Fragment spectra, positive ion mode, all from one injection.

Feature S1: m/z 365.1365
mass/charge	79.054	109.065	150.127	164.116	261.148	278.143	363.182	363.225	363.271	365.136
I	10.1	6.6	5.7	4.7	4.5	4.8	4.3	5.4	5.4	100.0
Ion formula probably C20H22NaO5+. RT 3.7 min.

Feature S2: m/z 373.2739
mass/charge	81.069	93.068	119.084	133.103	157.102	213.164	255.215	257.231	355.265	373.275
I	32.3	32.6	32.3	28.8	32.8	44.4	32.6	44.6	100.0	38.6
Ion formula C24H37O3+; adduct and structure open. RT 3.7 min.

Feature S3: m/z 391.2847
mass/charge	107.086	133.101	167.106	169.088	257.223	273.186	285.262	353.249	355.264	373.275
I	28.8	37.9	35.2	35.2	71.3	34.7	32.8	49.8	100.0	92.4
Ion formula C24H39O4+; adduct and structure open. RT 3.7 min.

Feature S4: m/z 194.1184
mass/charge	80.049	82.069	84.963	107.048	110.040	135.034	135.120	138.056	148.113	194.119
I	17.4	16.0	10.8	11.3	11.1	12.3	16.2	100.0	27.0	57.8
Neutral losses: CH2O2 to 148.113. Fragments with one fitting formula: 80.049 C5H6N+. Formula: undetermined. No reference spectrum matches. RT 3.7 min.

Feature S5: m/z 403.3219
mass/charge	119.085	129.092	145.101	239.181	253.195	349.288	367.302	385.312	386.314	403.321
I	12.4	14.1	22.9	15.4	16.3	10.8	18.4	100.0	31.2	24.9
Ion formula C26H43O3+; adduct and structure open. A better scan would help confirm this. RT 3.8 min.

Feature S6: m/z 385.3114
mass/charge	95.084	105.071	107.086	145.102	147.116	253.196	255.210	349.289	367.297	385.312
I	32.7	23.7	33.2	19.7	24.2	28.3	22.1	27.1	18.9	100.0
Ion formula C26H41O2+; adduct and structure open. RT 3.8 min.

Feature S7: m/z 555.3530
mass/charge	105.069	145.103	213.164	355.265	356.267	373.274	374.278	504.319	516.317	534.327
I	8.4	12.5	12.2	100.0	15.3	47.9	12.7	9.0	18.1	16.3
Ion formula probably C30H51O9+. Some main peaks are unassigned, so the spectrum may be mixed. RT 3.8 min.

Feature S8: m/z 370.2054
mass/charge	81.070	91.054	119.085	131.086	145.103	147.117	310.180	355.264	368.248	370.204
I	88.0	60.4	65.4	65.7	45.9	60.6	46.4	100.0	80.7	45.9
assignment	C6H9+	C7H7+	C9H11+	C10H11+	-	C11H15+	-	-	-	precursor
Ion formula probably C19H32NO4S+. Estimated probability 0.59. RT 3.8 min.

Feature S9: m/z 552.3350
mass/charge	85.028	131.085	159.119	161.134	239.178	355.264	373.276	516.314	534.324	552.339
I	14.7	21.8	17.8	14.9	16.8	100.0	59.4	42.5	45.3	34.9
assignment	C4H5O2+	C10H11+	-	-	C18H23+	C24H35O2+	C21H41O3S+	C30H46NO4S+ loss of 2 H2O	C30H48NO5S+ loss of H2O	precursor
Ion formula probably C30H50NO6S+. A better scan would help confirm this. Estimated probability 0.88. RT 3.8 min.

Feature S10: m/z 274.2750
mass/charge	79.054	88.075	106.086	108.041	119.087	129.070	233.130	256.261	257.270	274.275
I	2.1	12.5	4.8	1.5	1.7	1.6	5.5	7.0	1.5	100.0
Ion formula C16H36NO2+; adduct and structure open. RT 3.8 min.

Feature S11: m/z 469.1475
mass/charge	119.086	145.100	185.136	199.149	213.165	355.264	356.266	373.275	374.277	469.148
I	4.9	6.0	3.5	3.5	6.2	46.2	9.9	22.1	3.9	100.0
Ion formula C23H26NaO9+; adduct and structure open. Another ion of the same compound would help confirm this. RT 3.9 min.

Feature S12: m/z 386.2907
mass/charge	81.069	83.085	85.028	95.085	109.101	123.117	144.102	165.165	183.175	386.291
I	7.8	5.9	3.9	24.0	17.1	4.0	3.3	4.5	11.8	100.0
assignment	C6H9+	C6H11+	C4H5O2+	C7H11+	C8H13+	C9H15+	C7H14NO2+	-	C12H23O+	precursor
Likely formula C21H39NO5 ([M+H]+, ion C21H40NO5+). Estimated probability 0.85. RT 3.9 min.

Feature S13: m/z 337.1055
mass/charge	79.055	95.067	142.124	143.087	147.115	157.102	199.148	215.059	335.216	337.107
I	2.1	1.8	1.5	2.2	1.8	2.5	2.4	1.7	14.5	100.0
Formula: undetermined. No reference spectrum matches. RT 3.9 min.

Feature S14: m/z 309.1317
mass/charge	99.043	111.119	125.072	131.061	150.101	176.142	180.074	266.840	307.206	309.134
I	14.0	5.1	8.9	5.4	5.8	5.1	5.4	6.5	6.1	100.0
Formula: undetermined. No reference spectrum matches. RT 4.0 min.

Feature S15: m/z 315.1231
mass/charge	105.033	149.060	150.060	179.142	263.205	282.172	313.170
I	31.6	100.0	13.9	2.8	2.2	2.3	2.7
assignment	C7H5O+	C9H9O2+	-	-	-	-	-
[M+H]+ of C18H18O5; a weak lead is Diethylene glycol dibenzoate, O=C(OCCOCCOC(=O)c1ccccc1)c1ccccc1 or something close to it. A better scan would help confirm this. Estimated probability 0.62. RT 4.0 min.
Candidates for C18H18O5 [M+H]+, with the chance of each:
  Diethylene glycol dibenzoate, O=C(OCCOCCOC(=O)c1ccccc1)c1ccccc1 40%
  other 60%

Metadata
Organism: Homo sapiens
MS platform: maXis
Clinical group: rotavirus vaccine non-responder
Extract: ethanol extraction
Recent antibiotic use: <1 month
Material: stool
Study: CMI - UVA Fecal Metabolomics 10.11.2018
